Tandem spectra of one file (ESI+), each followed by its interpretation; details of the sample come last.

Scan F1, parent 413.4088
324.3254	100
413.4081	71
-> Tentatively CCCCCCCCCCCCCCCCCC(=O)NCCC[N+](C)(C)CCO or a related isomer (C25H53N2O2, [M]+). Class: Fatty Acyls. RT = 2.2 min.
Ranked candidates: CCCCCCCCCCCCCCCCCC(=O)NCCC[N+](C)(C)CCO as [M]+, p=0.66; CC(C)CCCCCCCCCCCCCCC(=O)NCCCN(C)CCCO as [M+H]+, p=0.03; none of these, p=0.31
Peaks: 324.3254 C21H42NO+ (C4H11NO lost); 413.4081 C25H53N2O2+ precursor

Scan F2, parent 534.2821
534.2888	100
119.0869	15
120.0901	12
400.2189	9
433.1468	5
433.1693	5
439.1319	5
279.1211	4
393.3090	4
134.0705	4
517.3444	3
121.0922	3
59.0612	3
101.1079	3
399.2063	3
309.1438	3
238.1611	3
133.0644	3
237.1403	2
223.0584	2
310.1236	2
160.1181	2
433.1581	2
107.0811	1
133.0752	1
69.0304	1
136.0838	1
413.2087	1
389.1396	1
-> Fragments with one fitting formula: 107.0811 C3H11N2O2+, 101.1079 C5H13N2+, 59.0612 C2H7N2+. No confident formula. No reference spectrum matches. RT = 2.2 min

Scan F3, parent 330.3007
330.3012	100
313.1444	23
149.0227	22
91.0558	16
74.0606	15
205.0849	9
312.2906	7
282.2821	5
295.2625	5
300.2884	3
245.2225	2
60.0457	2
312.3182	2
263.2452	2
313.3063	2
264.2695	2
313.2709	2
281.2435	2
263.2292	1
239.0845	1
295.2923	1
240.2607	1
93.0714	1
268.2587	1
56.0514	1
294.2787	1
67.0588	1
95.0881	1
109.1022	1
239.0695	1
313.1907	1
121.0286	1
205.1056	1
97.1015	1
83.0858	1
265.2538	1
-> Ion formula C19H40NO3+; adduct and structure open. RT = 2.2 min

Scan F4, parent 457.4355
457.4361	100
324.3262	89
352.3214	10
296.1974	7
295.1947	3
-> Candidate ion formulas, none certain: C27H57N2O3+ 0.12. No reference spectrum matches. RT = 2.2 min

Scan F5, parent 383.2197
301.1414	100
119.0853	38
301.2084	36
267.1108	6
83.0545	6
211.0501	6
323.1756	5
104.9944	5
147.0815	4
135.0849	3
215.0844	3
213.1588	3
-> Tentative composition C22H32NaO4+. This scan alone may not settle the call. RT = 2.3 min.
Ranked candidates for C22H32O4 [M+Na]+: Iloprost, CC#CCC(C)C(O)C=CC1C(O)CC2CC(=CCCCC(=O)O)CC21, p=0.31; none of these, p=0.69
Peaks: 104.9944 C4H2NaO2+; 119.0853 C9H11+

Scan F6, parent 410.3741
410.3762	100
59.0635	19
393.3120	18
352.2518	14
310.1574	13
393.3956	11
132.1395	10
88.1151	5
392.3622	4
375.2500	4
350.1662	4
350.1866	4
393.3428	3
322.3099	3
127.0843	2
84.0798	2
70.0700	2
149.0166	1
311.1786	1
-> Neutral losses: H2O to 392.3622. Fragments with one fitting formula: 84.0798 C5H10N+. No confident formula. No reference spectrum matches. RT = 2.3 min

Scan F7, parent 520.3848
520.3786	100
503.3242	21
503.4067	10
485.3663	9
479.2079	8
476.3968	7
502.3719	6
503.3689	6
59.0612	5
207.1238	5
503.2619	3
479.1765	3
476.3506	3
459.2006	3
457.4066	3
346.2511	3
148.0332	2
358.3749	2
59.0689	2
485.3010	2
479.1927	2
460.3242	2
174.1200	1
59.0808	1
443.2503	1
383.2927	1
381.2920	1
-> Neutral losses: H2O to 502.3719, CO2 to 476.3968. Fragments with one fitting formula: 59.0612 C2H7N2+. No confident formula. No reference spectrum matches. RT = 2.4 min

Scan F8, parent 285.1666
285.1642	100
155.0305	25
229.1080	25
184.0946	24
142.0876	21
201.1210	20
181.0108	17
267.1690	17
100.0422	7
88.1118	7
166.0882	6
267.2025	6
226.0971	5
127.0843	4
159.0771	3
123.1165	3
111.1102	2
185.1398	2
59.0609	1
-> Fragments with one fitting formula: 123.1165 C9H15+, 88.1118 C5H14N+. No confident formula. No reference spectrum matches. RT = 2.5 min

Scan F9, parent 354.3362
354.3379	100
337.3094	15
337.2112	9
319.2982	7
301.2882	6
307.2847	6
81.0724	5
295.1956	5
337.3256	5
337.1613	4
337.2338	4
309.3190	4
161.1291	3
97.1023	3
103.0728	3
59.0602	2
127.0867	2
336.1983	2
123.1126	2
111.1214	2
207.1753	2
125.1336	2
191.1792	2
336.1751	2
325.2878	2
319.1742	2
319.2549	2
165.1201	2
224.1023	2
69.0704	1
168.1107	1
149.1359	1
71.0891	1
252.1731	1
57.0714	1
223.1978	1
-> Ion formula C22H44NO2+; adduct and structure open. RT = 2.5 min

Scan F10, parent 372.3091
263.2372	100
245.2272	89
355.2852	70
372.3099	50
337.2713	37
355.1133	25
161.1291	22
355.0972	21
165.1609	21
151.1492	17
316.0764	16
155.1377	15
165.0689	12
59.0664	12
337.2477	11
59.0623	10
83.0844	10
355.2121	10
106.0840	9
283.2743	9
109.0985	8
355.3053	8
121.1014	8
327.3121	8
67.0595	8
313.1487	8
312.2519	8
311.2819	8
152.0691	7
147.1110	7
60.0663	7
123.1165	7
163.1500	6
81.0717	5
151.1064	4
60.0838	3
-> Tentative composition C19H43NNaO4+. This ion alone may not settle the call. RT = 2.5 min.
Peaks: 83.0844 C6H11+; 121.1014 C9H13+; 123.1165 C9H15+; 151.1492 C11H19+; 245.2272 C18H29+; 263.2372 C18H31O+; 312.2519 C16H35NNaO3+ (C3H8O lost); 372.3099 C19H43NNaO4+ precursor

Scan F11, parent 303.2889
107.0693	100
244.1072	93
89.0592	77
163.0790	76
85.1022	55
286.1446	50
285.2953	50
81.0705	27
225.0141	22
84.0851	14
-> Tentative composition C18H39O3+. RT = 2.8 min

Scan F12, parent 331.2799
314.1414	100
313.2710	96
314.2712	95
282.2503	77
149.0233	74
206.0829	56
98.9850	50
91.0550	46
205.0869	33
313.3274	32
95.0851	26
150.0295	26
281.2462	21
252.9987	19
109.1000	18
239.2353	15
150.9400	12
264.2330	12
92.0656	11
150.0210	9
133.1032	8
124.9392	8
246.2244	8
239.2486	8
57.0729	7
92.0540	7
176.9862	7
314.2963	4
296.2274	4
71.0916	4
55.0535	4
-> Neutral losses: H2O to 313.2710. Fragments with one fitting formula: 95.0851 C7H11+, 91.0550 C7H7+. Often a marker: 91.0550 (benzyl or tropylium); isomers are possible. No confident formula. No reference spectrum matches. RT = 2.8 min

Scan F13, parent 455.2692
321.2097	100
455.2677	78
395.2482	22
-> Neutral losses: C2H4O2 to 395.2482. Candidate ion formulas, none certain: C30H35N2O2+ 0.42. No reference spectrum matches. RT = 2.8 min

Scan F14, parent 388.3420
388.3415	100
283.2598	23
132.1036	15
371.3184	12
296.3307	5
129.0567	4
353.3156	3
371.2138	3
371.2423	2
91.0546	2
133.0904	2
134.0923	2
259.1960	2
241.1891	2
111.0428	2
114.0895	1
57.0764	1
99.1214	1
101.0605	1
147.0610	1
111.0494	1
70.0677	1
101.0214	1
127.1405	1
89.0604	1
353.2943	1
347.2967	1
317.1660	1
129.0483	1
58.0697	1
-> Tentative composition C22H46NO4+. RT = 2.9 min

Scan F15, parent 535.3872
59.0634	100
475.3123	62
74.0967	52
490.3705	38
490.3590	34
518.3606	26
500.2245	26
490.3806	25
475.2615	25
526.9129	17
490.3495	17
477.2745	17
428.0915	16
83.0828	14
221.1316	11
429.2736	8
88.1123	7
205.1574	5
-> Neutral losses: NH3 to 518.3606. Fragments with one fitting formula: 88.1123 C5H14N+, 74.0967 C4H12N+. No confident formula. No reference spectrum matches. RT = 3.0 min

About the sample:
Organism or sample type: Homo sapiens
Medium: delipidated serum DMEM
Strain: HuH-7 Lok
Method: positive mode QTOF lipidomics
Material: cultured hepatoma cells
Genotype: PPP1R3B knockdown (shRNA 2640)
Treatment: oleic acid 200 uM
Time: 24 h
Dataset: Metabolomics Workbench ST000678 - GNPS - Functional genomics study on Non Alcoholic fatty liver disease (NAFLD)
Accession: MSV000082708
